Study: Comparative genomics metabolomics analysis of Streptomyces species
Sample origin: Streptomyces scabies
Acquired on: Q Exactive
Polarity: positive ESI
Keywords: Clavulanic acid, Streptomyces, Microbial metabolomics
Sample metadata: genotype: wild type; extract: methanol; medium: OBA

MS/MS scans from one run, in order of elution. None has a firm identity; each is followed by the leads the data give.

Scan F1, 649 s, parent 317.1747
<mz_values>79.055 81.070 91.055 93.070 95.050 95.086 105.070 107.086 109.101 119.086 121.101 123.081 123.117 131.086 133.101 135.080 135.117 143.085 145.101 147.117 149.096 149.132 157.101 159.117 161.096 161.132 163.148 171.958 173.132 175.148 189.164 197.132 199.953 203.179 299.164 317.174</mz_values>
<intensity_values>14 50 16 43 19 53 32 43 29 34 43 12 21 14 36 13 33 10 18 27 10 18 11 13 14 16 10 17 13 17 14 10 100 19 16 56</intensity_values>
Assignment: Likely formula C19H24O4 ([M+H]+, ion C19H25O4+).
Fragment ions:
  79.055 C6H7+
  81.070 C6H9+
  91.055 C7H7+
  93.070 C7H9+
  95.050 C6H7O+
  95.086 C7H11+
  105.070 C8H9+
  107.086 C8H11+
  109.101 C8H13+
  119.086 C9H11+
  121.101 C9H13+
  123.081 C8H11O+
  123.117 C9H15+
  131.086 C10H11+
  133.101 C10H13+
  135.080 C9H11O+
  135.117 C10H15+
  143.085 C11H11+
  145.101 C11H13+
  147.117 C11H15+
  149.096 C10H13O+
  149.132 C11H17+
  157.101 C12H13+
  159.117 C12H15+
  161.096 C11H13O+
  161.132 C12H17+
  163.148 C12H19+
  173.132 C13H17+
  175.148 C13H19+
  189.164 C14H21+
  197.132 C15H17+
  203.179 C15H23+
  299.164 C19H23O3+ loss of H2O
  317.174 precursor

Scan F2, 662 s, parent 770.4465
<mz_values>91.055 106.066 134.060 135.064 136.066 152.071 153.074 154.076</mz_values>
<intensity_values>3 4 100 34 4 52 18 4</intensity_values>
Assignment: Tentative composition C43H64NO11+.
Fragment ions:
  106.066 C7H8N+
  134.060 C8H8NO+
  152.071 C8H10NO2+
Candidates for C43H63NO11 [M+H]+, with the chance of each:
  CNc1ccccc1C(=O)OC1CC2(C)C(O)CC3(C)C4(C)CCC5C(C)(CO)C(OC6OCC(O)C(O)C6O)CCC5(C)C4CC4OC43C2CC1(C)C=O (0.45)
  other (0.55)

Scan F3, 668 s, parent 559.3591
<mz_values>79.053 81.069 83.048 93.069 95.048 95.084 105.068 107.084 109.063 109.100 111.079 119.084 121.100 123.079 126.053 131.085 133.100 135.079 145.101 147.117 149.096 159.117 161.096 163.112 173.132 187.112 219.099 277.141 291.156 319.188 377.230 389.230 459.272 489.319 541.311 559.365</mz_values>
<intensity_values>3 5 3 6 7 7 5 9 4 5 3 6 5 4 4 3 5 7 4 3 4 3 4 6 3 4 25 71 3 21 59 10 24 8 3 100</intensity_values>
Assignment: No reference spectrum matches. No confident formula. Fragments with one fitting formula: 163.112 C11H15O+, 149.096 C10H13O+, 145.101 C11H13+.

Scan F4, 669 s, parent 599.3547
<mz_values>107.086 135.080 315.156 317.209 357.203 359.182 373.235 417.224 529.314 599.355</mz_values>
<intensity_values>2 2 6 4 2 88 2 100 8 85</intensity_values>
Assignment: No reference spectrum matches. No confident formula.

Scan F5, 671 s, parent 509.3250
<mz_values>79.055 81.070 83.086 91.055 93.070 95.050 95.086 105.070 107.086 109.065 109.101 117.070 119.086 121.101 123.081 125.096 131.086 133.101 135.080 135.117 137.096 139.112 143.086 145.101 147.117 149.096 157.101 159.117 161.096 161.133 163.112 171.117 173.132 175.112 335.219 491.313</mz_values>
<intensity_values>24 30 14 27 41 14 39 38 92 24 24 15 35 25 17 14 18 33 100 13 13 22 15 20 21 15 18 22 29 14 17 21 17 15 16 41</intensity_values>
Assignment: Tentative composition C32H45O5+.
Fragment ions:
  79.055 C6H7+
  81.070 C6H9+
  83.086 C6H11+
  91.055 C7H7+
  93.070 C7H9+
  95.050 C6H7O+
  95.086 C7H11+
  105.070 C8H9+
  107.086 C8H11+
  109.065 C7H9O+
  109.101 C8H13+
  117.070 C9H9+
  119.086 C9H11+
  121.101 C9H13+
  123.081 C8H11O+
  125.096 C8H13O+
  131.086 C10H11+
  133.101 C10H13+
  135.080 C9H11O+
  135.117 C10H15+
  137.096 C9H13O+
  139.112 C9H15O+
  143.086 C11H11+
  145.101 C11H13+
  147.117 C11H15+
  149.096 C10H13O+
  157.101 C12H13+
  159.117 C12H15+
  161.096 C11H13O+
  161.133 C12H17+
  163.112 C11H15O+
  171.117 C13H15+
  173.132 C13H17+
  175.112 C12H15O+

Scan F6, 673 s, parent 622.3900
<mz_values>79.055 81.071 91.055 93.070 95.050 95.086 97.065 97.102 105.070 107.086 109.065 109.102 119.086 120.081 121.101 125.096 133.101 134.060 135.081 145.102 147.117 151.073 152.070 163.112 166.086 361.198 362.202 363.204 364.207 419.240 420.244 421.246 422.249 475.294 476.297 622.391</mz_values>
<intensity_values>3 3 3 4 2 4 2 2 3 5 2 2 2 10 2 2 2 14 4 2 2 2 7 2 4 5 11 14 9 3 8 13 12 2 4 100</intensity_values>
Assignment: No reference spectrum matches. No confident formula. Fragments with one fitting formula: 163.112 C11H15O+, 147.117 C11H15+, 145.102 C11H13+, 135.081 C9H11O+, 133.101 C10H13+, 125.096 C8H13O+, 121.101 C9H13+, 120.081 C8H10N+, 119.086 C9H11+, 109.102 C8H13+, 109.065 C7H9O+, 107.086 C8H11+, 105.070 C8H9+, 97.102 C7H13+, 97.065 C6H9O+, 95.086 C7H11+, 95.050 C6H7O+, 93.070 C7H9+, 91.055 C7H7+.

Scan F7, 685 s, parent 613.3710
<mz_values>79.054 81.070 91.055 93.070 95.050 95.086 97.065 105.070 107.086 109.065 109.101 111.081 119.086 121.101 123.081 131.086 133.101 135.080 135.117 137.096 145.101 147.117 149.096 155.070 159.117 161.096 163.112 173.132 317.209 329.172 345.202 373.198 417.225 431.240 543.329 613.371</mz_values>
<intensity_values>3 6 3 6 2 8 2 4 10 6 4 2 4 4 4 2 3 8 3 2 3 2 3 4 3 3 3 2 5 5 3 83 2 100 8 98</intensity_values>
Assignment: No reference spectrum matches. Ranked ion formulas (unconfirmed): C34H54NaO8+ (score 0.18, explains 96%). Fragments with one fitting formula: 135.080 C9H11O+, 109.065 C7H9O+, 107.086 C8H11+, 95.086 C7H11+, 93.070 C7H9+, 81.070 C6H9+.

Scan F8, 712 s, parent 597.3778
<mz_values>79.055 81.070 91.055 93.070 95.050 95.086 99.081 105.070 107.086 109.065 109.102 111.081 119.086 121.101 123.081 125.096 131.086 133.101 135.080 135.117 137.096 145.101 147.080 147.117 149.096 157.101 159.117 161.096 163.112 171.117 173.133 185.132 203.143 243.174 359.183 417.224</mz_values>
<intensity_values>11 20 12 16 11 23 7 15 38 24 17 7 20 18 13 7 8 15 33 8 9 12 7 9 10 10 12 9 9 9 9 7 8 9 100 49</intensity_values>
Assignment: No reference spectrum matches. No confident formula. Fragments with one fitting formula: 173.133 C13H17+, 171.117 C13H15+, 163.112 C11H15O+, 159.117 C12H15+, 157.101 C12H13+, 149.096 C10H13O+, 147.117 C11H15+, 145.101 C11H13+, 137.096 C9H13O+, 135.117 C10H15+, 135.080 C9H11O+, 133.101 C10H13+, 131.086 C10H11+, 125.096 C8H13O+, 123.081 C8H11O+, 121.101 C9H13+, 119.086 C9H11+, 111.081 C7H11O+, 109.102 C8H13+, 109.065 C7H9O+, 107.086 C8H11+, 105.070 C8H9+, 99.081 C6H11O+, 95.086 C7H11+, 95.050 C6H7O+, 93.070 C7H9+, 91.055 C7H7+, 81.070 C6H9+.

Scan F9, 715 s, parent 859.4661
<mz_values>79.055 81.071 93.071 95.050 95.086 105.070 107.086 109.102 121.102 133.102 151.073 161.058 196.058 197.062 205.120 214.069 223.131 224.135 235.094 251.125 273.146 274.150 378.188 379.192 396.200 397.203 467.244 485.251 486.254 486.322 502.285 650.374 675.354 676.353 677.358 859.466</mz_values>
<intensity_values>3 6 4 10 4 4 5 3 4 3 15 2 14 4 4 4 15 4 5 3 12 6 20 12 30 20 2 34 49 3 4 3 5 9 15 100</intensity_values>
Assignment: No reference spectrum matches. No confident formula. Fragments with one fitting formula: 133.102 C10H13+, 121.102 C9H13+, 107.086 C8H11+, 105.070 C8H9+, 95.086 C7H11+, 95.050 C6H7O+, 79.055 C6H7+.

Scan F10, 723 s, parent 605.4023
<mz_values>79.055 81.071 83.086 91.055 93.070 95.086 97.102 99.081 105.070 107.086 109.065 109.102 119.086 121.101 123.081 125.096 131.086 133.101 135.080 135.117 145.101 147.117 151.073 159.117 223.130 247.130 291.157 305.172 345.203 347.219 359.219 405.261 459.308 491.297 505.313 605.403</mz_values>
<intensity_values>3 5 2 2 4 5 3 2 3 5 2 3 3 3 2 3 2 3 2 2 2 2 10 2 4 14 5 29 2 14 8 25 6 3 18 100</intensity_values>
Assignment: Likely formula C33H58O8 ([M+Na]+, ion C33H58NaO8+). This scan alone may not settle the call.
Fragment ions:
  79.055 C6H7+
  81.071 C6H9+
  83.086 C6H11+
  91.055 C7H7+
  93.070 C7H9+
  95.086 C7H11+
  97.102 C7H13+
  99.081 C6H11O+
  105.070 C8H9+
  107.086 C8H11+
  109.065 C7H9O+
  109.102 C8H13+
  119.086 C9H11+
  121.101 C9H13+
  123.081 C8H11O+
  125.096 C8H13O+
  131.086 C10H11+
  133.101 C10H13+
  135.080 C9H11O+
  135.117 C10H15+
  145.101 C11H13+
  147.117 C11H15+
  151.073 C7H12NaO2+
  159.117 C12H15+
  223.130 C11H20NaO3+
  247.130 C13H20NaO3+
  291.157 C15H24NaO4+
  305.172 C16H26NaO4+
  345.203 C19H30NaO4+
  347.219 C19H32NaO4+
  359.219 C20H32NaO4+
  405.261 C22H38NaO5+
  459.308 C26H44NaO5+
  505.313 C27H46NaO7+
  605.403 precursor

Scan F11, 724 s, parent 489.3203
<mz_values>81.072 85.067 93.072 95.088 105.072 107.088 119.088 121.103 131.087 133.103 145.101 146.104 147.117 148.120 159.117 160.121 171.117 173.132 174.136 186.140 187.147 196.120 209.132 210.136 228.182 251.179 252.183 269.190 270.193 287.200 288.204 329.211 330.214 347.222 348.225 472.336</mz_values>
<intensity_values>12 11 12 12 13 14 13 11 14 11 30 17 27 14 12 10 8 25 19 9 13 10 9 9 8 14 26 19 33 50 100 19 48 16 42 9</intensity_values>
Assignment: Tentative composition C29H45O6+. This ion alone may not settle the call. Much of the strong signal is not assigned to this ion.

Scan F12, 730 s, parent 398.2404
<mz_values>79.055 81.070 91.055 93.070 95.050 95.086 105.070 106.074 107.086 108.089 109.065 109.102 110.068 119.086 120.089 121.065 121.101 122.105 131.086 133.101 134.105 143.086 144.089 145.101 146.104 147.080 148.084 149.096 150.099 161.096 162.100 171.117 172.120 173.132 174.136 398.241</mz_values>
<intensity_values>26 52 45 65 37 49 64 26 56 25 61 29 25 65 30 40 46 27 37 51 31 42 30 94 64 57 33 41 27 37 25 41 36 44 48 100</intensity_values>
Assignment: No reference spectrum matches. Ranked ion formulas (unconfirmed): C18H32N5O5+ (score 0.38, explains 90%). Fragments with one fitting formula: 173.132 C13H17+, 172.120 C6H14N5O+, 171.117 C13H15+, 161.096 C11H13O+, 149.096 C10H13O+, 147.080 C10H11O+, 145.101 C11H13+, 143.086 C11H11+, 133.101 C10H13+, 131.086 C10H11+, 121.101 C9H13+, 121.065 C8H9O+, 119.086 C9H11+, 109.102 C8H13+, 109.065 C7H9O+, 107.086 C8H11+, 105.070 C8H9+, 95.086 C7H11+, 95.050 C6H7O+, 93.070 C7H9+, 91.055 C7H7+, 81.070 C6H9+, 79.055 C6H7+.

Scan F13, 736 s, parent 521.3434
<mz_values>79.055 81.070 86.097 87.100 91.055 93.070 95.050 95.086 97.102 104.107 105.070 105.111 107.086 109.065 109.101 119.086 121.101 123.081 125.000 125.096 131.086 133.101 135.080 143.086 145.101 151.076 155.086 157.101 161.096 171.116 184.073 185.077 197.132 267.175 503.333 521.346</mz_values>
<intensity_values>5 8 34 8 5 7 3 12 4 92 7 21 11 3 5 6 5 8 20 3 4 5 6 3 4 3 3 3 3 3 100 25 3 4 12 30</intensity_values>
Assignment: Tentatively the lipid LPC 18:2 (C26H50NO7P, [M+H]+). What was isolated is the M+1 isotope of that ion.

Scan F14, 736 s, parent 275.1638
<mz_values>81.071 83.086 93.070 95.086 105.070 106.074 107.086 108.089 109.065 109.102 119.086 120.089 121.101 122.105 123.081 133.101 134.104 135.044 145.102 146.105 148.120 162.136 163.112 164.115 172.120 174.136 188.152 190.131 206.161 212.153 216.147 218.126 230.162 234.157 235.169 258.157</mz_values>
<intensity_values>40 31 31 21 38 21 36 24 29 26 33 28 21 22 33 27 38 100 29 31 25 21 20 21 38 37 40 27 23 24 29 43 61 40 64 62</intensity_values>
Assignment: Tentative composition C17H23O3+. Much of the strong signal is not assigned to this ion.

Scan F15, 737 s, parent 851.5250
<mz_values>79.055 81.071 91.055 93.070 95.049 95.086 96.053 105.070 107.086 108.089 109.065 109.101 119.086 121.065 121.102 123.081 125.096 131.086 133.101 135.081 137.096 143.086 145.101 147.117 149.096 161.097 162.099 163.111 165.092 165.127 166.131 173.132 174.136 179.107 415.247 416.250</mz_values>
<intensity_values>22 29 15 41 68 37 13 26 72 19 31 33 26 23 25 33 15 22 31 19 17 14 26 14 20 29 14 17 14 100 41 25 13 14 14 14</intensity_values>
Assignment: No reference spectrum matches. No confident formula. Fragments with one fitting formula: 165.127 C11H17O+, 165.092 C10H13O2+, 149.096 C10H13O+, 147.117 C11H15+, 145.101 C11H13+, 143.086 C11H11+, 135.081 C9H11O+, 133.101 C10H13+, 131.086 C10H11+, 125.096 C8H13O+, 123.081 C8H11O+, 121.102 C9H13+, 121.065 C8H9O+, 119.086 C9H11+, 109.101 C8H13+, 109.065 C7H9O+, 107.086 C8H11+, 105.070 C8H9+, 95.086 C7H11+, 95.049 C6H7O+, 93.070 C7H9+, 91.055 C7H7+.

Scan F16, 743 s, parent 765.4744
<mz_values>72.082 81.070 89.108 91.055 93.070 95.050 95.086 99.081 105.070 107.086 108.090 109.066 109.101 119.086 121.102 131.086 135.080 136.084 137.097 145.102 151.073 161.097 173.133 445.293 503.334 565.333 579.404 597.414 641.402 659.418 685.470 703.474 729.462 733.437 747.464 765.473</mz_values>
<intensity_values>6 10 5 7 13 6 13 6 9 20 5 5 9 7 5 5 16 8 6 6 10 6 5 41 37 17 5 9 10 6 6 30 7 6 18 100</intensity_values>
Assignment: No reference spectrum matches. No confident formula. Neutral losses: H2O to 747.464. Fragments with one fitting formula: 135.080 C9H11O+, 131.086 C10H11+, 121.102 C9H13+, 119.086 C9H11+, 109.101 C8H13+, 107.086 C8H11+, 105.070 C8H9+, 95.086 C7H11+, 93.070 C7H9+, 81.070 C6H9+.
